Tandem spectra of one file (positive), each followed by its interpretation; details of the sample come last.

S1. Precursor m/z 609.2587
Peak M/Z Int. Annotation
1 531.2288 1 C30H36NaO7+
2 532.2492 1
3 550.2516 1
4 559.2281 1
5 591.2549 12 C32H40NaO9+
6 592.2597 3
7 593.2708 1
8 609.2677 100 C32H42NaO10+ (precursor)
Ion formula probably C32H42NaO10+. This scan alone may not settle the call. Eluted at 20.7 min.

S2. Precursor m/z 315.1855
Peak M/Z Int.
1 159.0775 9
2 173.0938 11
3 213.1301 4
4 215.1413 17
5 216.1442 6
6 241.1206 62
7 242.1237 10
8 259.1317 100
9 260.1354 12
Reads as calcium adduct ion (CaC16H30NONa+). Eluted at 16.0 min.

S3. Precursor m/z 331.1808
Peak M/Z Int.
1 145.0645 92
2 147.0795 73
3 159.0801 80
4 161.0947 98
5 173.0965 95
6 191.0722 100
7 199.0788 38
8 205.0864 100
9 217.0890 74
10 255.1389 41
Reads as calcium adduct ion (CaC15H31O5+). Eluted at 13.3 min.

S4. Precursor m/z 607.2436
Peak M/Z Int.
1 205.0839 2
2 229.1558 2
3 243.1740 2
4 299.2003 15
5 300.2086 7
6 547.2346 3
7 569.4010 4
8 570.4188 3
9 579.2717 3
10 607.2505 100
Ion formula probably C32H40NaO10+. This scan alone may not settle the call. Eluted at 19.1 min.

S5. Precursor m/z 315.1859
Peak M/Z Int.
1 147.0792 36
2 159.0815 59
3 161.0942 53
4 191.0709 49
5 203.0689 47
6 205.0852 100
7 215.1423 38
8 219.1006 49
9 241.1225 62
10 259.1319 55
Reads as calcium adduct ion (CaC15H31O4+). Eluted at 12.9 min.

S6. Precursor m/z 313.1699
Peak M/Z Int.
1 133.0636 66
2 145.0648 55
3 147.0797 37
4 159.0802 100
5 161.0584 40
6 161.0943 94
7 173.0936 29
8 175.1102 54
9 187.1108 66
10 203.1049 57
Reads as calcium adduct ion (CaC15H29O4+). Eluted at 14.2 min.

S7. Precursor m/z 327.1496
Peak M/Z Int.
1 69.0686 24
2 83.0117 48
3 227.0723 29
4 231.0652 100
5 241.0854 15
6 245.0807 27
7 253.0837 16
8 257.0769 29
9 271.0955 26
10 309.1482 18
Reads as metal adduct ion. Eluted at 14.4 min.

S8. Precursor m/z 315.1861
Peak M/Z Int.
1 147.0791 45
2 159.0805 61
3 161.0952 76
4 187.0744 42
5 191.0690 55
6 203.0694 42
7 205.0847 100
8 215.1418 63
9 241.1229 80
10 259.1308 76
Reads as calcium adduct ion (CaC15H31O4+). Eluted at 13.2 min.

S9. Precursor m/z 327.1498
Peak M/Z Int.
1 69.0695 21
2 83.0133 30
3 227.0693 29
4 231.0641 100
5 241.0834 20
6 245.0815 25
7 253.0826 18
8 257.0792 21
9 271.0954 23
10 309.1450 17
Reads as metal adduct ion. Eluted at 14.4 min.

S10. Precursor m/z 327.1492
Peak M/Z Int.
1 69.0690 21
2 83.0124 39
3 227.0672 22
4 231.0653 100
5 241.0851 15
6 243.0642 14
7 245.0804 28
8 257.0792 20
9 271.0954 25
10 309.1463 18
Reads as metal adduct ion. Eluted at 14.4 min.

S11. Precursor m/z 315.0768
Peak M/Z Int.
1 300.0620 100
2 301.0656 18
Reads as metal adduct ion. Eluted at 12.1 min.

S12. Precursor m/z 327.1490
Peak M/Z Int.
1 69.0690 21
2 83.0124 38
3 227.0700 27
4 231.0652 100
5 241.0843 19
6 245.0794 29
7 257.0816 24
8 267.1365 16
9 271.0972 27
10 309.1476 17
Reads as metal adduct ion. Eluted at 14.4 min.

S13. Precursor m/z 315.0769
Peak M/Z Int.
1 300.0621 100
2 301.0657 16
Reads as metal adduct ion. Eluted at 12.1 min.

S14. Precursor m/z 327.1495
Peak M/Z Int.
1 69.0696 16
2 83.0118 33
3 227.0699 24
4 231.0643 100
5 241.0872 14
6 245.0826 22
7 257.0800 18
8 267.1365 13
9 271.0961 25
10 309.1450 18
Reads as metal adduct ion. Eluted at 14.4 min.

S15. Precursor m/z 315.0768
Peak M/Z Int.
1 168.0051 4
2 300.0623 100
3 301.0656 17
Reads as metal adduct ion. Eluted at 12.1 min.

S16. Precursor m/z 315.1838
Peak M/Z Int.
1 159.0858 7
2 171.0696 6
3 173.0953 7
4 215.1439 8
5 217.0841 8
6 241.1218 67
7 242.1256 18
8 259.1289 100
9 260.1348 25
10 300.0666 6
Reads as calcium adduct ion (CaC13H32O4Na+). Eluted at 16.0 min.

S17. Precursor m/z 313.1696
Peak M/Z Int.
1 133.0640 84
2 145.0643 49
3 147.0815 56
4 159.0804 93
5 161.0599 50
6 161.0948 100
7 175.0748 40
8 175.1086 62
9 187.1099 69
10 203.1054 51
Reads as calcium adduct ion (CaC15H29O4+). Eluted at 14.1 min.

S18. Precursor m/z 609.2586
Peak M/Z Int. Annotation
1 531.2324 10
2 559.2322 9
3 577.2280 6
4 591.2574 100 C32H40NaO9+
5 592.2637 32
6 593.2656 6
Ion formula probably C32H42NaO10+. This scan alone may not settle the call. Eluted at 20.7 min.

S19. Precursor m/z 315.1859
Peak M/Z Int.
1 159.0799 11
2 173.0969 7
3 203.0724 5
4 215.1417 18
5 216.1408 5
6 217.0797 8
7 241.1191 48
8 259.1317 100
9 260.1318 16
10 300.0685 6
Reads as calcium adduct ion (CaC16H30NONa+). Eluted at 16.0 min.

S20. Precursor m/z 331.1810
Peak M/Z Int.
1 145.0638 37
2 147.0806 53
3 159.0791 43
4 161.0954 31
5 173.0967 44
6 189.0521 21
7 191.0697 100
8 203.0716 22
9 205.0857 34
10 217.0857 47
Reads as calcium adduct ion (CaC15H31O5+). Eluted at 13.3 min.

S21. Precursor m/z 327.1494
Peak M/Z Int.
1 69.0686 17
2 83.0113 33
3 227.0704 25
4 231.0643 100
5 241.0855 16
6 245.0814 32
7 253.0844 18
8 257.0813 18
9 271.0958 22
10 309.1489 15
Reads as metal adduct ion. Eluted at 14.4 min.

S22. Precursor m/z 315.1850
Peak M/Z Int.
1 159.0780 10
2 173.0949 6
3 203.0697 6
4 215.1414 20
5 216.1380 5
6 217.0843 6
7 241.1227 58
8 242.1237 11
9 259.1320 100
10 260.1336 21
Reads as calcium adduct ion (CaC16H30NONa+). Eluted at 16.0 min.

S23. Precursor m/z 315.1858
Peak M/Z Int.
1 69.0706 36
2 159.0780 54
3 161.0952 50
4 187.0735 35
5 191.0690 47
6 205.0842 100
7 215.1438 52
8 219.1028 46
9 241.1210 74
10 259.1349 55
Reads as calcium adduct ion (CaC15H31O4+). Eluted at 12.7 min.

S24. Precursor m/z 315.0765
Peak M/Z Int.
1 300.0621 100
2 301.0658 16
Reads as metal adduct ion. Eluted at 12.1 min.

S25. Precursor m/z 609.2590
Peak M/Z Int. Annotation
1 221.1389 12 C10H21O5+
2 333.2797 12
3 531.2426 25 C32H35O7+
4 532.2286 12
5 536.3341 12
6 549.2465 13 C30H38NaO8+
7 550.2603 12
8 591.2549 100 C32H40NaO9+
9 592.2554 41
10 593.2355 13 C31H38NaO10+
Ion formula probably C32H42NaO10+. This scan alone may not settle the call. Eluted at 20.6 min.

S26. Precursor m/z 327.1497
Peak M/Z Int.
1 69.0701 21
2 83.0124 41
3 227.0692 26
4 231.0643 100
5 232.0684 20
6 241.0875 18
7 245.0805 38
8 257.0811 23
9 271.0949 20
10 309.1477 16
Reads as metal adduct ion. Eluted at 14.4 min.

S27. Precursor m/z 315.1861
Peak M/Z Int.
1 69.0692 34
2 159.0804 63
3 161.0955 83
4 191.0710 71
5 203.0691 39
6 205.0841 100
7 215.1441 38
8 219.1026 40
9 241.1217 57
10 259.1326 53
Reads as calcium adduct ion (CaC13H32O4Na+). Eluted at 12.9 min.

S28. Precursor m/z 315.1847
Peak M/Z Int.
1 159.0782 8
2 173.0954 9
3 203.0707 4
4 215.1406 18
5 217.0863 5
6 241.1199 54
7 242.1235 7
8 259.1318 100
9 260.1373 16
Reads as calcium adduct ion (CaC16H30NONa+). Eluted at 16.1 min.

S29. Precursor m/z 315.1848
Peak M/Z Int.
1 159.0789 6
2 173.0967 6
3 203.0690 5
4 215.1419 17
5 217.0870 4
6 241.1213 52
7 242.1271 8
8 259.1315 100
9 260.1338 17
Reads as calcium adduct ion (CaC16H30NONa+). Eluted at 16.1 min.

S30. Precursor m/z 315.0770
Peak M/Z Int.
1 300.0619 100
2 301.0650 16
Reads as metal adduct ion. Eluted at 12.1 min.

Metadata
Sample origin: Eremophila subfloccosa
Mass spectrometer: micrOTOF-Q II
Study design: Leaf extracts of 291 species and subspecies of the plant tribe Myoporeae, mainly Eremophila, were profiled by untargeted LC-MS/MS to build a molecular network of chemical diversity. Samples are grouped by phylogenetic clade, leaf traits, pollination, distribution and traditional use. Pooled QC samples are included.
Sample metadata: setting: eremean; phylogenetic clade: h14; material: leaf extract
Study: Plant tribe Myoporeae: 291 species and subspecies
